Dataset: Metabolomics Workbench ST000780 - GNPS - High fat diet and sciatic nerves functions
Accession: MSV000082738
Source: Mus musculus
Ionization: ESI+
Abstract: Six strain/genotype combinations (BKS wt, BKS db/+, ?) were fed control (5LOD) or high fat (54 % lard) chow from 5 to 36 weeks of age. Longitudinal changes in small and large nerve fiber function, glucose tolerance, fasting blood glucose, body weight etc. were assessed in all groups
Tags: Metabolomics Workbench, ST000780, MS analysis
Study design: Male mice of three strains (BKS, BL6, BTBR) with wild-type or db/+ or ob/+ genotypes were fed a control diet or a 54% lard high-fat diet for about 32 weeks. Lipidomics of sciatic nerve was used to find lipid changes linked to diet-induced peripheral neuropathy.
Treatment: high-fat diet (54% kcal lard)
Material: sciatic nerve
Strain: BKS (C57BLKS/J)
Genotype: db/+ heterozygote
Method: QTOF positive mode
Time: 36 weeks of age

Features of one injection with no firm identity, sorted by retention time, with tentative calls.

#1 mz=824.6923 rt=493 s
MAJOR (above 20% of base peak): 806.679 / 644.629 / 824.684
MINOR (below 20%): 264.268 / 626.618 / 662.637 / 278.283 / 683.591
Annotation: The ion is C49H94NO8+.

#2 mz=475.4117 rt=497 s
MAJOR (above 20% of base peak): 149.060 [C9H9O2+] / 419.345 / 475.417 [C31H55O3+ precursor] / 167.070 [C9H11O3+] / 107.049 [C7H7O+] / 419.366
MINOR (below 20%): 163.111 / 205.116 / 71.086 [C5H11+] / 121.064 / 251.043
Annotation: Tentatively octadecyl 3-(3-tert-butyl-4-hydroxyphenyl)propanoate, CCCCCCCCCCCCCCCCCCOC(=O)CCc1ccc(O)c(C(C)(C)C)c1 or a related isomer (C31H54O3, [M+H]+).
Structure candidates for C31H54O3 [M+H]+, most likely first: octadecyl 3-(3-tert-butyl-4-hydroxyphenyl)propanoate, CCCCCCCCCCCCCCCCCCOC(=O)CCc1ccc(O)c(C(C)(C)C)c1: 0.58 | tetradecyl 3-(3,5-ditert-butyl-4-hydroxyphenyl)propanoate, CCCCCCCCCCCCCCOC(=O)CCc1cc(C(C)(C)C)c(O)c(C(C)(C)C)c1: 0.06 | octadecan-2-yl 3-(3-tert-butyl-4-hydroxyphenyl)propanoate, CCCCCCCCCCCCCCCCC(C)OC(=O)CCc1ccc(O)c(C(C)(C)C)c1: 0.04 | octadecyl 3-(2-tert-butyl-4-hydroxyphenyl)propanoate, CCCCCCCCCCCCCCCCCCOC(=O)CCc1ccc(O)cc1C(C)(C)C: 0.04 | not listed: 0.28

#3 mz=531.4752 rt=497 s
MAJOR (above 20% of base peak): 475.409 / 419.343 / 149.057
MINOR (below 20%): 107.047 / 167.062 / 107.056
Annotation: Tentative composition C35H63O3+. This scan alone may not settle the call. Much of the strong signal is not assigned to this ion.
